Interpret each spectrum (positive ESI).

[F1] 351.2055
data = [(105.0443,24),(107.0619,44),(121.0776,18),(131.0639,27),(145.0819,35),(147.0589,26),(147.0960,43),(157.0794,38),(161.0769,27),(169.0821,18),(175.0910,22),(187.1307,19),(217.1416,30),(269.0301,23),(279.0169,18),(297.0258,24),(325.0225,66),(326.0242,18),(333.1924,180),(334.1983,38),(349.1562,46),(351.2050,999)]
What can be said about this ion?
Fragments with one fitting formula: 105.0443 C6H5N2+. It comes off at 3.5 min.

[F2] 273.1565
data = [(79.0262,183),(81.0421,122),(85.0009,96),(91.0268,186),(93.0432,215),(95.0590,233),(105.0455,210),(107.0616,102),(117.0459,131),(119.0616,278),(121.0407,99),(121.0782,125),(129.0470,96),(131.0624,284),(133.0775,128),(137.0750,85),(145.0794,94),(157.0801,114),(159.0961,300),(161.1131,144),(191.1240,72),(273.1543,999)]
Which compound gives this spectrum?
Unassigned. It comes off at 2.9 min.

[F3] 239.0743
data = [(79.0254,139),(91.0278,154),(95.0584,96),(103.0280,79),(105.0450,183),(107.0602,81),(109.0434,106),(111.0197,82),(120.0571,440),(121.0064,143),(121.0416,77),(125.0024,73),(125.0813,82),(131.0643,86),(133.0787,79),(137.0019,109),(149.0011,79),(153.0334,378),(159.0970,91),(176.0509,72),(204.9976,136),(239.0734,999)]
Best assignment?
Fragments with one fitting formula: 125.0813 C5H9N4+. It comes off at 2.8 min.

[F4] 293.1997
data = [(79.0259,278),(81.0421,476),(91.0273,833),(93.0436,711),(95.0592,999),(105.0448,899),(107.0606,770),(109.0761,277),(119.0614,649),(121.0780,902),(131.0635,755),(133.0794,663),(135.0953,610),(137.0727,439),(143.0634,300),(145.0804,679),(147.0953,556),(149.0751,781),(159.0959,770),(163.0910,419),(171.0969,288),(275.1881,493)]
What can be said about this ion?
Losses from the precursor: H2O to 275.1881. Fragments with one fitting formula: 109.0761 C6H9N2+, 107.0606 C6H7N2+, 105.0448 C6H5N2+. It comes off at 3.5 min.

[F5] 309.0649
data = [(207.0639,45),(215.0177,48),(235.0605,40),(263.0572,999,"C13H12ClN2O2+ (CH2O2 lost)"),(264.0603,154),(273.0423,44,"C14H10ClN2O2+ (2 H2O lost)"),(274.0499,105,"C14H11ClN2O2+•"),(290.0460,87),(291.0533,661,"C14H12ClN2O3+ (H2O lost)"),(292.0572,105)]
Identity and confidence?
Ion formula probably C14H14ClN2O4+. It comes off at 3.4 min.

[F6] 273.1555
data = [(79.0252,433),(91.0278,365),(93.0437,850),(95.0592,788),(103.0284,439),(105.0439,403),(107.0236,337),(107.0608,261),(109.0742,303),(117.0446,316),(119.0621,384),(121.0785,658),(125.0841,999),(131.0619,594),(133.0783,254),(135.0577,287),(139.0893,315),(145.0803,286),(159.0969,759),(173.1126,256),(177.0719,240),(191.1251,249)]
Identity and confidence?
Fragments with one fitting formula: 107.0608 C6H7N2+, 105.0439 C6H5N2+. It comes off at 3.0 min.

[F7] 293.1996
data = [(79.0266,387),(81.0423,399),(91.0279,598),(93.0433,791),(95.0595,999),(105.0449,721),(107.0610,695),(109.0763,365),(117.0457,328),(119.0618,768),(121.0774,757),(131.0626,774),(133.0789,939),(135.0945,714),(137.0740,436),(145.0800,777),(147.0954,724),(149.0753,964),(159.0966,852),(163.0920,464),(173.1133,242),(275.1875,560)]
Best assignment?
Losses from the precursor: H2O to 275.1875. Fragments with one fitting formula: 109.0763 C6H9N2+, 105.0449 C6H5N2+. It comes off at 3.5 min.

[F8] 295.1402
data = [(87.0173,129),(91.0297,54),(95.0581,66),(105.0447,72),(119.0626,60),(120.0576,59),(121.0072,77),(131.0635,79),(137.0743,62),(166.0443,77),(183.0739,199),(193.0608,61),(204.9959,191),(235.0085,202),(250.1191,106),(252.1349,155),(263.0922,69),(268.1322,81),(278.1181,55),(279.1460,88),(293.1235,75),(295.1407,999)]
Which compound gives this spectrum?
Losses from the precursor: CH3NO to 250.1191. Fragments with one fitting formula: 105.0447 C6H5N2+. It comes off at 3.0 min.

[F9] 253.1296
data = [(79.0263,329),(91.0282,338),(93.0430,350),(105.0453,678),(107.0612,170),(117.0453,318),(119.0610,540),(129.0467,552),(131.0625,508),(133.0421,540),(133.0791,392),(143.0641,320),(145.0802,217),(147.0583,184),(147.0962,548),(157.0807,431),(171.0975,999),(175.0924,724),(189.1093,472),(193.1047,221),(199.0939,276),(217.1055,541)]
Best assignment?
Fragments with one fitting formula: 91.0282 C5H3N2+. It comes off at 3.2 min.

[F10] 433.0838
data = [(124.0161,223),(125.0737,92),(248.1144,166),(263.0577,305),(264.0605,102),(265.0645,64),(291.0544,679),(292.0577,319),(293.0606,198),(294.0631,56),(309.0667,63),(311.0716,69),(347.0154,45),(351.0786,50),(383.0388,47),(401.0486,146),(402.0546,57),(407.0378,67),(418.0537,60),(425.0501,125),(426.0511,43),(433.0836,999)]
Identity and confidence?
Ranked ion formulas (unconfirmed): C21H18N2NaO5S+ 0.42. It comes off at 3.4 min.

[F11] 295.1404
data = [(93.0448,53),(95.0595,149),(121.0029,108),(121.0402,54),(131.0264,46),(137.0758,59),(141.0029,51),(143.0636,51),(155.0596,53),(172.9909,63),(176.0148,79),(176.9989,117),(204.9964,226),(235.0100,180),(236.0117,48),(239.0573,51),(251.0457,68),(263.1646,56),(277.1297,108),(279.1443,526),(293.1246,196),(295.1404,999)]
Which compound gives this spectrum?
Losses from the precursor: H2O to 277.1297. Fragments with one fitting formula: 95.0595 C5H7N2+, 93.0448 C5H5N2+. It comes off at 2.9 min.

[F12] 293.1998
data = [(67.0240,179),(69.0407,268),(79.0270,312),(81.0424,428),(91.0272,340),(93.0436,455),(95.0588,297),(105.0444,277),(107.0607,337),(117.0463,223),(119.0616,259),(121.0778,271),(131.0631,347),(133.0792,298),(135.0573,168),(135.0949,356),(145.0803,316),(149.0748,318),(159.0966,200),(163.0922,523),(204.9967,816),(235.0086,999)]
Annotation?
Fragments with one fitting formula: 107.0607 C6H7N2+, 105.0444 C6H5N2+. It comes off at 3.4 min.

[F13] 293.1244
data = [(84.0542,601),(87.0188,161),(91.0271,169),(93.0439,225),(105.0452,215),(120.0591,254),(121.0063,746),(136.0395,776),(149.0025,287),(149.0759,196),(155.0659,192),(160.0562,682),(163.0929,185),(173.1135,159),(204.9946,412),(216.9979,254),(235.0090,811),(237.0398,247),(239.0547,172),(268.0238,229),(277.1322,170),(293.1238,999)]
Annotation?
Fragments with one fitting formula: 105.0452 C6H5N2+, 93.0439 C5H5N2+. It comes off at 3.0 min.

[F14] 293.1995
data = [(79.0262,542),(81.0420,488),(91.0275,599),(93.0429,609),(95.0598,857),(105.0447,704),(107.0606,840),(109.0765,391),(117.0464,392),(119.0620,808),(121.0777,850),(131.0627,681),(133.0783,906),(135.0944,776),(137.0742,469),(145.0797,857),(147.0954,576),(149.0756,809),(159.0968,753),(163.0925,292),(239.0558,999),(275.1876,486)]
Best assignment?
Losses from the precursor: H2O to 275.1876. Fragments with one fitting formula: 109.0765 C6H9N2+, 107.0606 C6H7N2+, 105.0447 C6H5N2+, 95.0598 C5H7N2+. It comes off at 3.6 min.

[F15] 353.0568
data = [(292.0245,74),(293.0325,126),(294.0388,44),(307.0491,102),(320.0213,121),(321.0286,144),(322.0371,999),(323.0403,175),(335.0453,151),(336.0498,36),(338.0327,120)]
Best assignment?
Losses from the precursor: H2O to 335.0453, CH4O to 321.0286. It comes off at 3.1 min.

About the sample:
Species: Polyozellus atrolazulins
MS platform: impact HD
Run details: material: mushroom fruiting body tissue; setting: wild collected, mushroom festival, rural; extract: methanol
Project: Mount Pisgah Mushrooms 2019 Samples
Keywords: Mushrooms, Mount Pisgah
